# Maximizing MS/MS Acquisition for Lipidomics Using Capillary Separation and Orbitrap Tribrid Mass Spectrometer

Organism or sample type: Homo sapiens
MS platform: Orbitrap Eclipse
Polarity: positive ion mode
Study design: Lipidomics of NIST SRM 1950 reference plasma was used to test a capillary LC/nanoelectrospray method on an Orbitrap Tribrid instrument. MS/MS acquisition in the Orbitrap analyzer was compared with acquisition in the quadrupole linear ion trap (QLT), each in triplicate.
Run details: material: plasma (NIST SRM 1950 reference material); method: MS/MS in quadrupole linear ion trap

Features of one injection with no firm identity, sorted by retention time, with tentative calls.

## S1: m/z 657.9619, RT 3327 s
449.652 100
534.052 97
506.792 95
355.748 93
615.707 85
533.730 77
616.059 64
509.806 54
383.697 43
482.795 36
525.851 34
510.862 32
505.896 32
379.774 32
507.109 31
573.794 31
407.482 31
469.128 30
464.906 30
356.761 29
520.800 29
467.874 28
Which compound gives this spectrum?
Likely inorganic or metal-containing ion.

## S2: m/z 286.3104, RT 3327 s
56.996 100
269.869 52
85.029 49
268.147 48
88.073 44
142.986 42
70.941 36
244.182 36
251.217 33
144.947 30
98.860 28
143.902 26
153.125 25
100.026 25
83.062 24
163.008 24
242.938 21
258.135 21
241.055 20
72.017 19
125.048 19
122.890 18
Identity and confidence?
Ion formula probably C18H40NO+. Much of the strong signal is not assigned to this ion.

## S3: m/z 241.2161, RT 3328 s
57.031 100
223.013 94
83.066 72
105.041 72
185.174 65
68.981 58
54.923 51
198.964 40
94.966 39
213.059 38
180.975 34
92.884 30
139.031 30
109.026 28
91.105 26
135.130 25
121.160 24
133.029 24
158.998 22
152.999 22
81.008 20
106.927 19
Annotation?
Ion formula probably C15H29O2+. Much of the strong signal is not assigned to this ion.

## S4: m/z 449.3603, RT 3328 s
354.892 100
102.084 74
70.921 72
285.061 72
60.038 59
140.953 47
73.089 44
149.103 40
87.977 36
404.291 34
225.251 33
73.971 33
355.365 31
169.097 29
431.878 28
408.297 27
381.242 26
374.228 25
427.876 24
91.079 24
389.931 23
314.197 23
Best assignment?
Ion formula probably C26H50NaO4+. This ion alone may not settle the call. Much of the strong signal is not assigned to this ion.

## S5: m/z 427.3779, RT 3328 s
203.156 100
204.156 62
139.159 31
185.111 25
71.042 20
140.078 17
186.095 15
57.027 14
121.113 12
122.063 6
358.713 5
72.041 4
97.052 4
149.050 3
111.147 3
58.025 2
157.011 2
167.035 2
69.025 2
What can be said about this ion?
The ion is C26H51O4+. This scan alone may not settle the call. Much of the strong signal is not assigned to this ion.

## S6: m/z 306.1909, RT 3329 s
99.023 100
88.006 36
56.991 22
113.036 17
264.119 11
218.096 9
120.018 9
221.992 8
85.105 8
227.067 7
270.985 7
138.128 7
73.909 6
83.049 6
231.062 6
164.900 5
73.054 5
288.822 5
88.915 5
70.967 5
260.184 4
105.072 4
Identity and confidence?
Ion formula probably C14H28NO6+.
Assigned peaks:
- m/z 83.049 C5H7O+
- m/z 138.128 C9H16N+
- m/z 260.184 C13H26NO4+

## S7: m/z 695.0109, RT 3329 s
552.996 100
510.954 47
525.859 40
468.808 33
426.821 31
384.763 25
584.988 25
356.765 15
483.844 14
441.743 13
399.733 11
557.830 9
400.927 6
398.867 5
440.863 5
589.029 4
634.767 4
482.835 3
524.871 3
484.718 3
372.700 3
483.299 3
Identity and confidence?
Likely inorganic or metal-containing ion.

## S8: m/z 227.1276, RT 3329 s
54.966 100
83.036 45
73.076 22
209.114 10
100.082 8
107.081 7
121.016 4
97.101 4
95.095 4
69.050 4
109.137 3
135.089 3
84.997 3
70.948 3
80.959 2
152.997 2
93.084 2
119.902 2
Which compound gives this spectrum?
The ion is C12H19O4+. This scan alone may not settle the call. Much of the strong signal is not assigned to this ion.
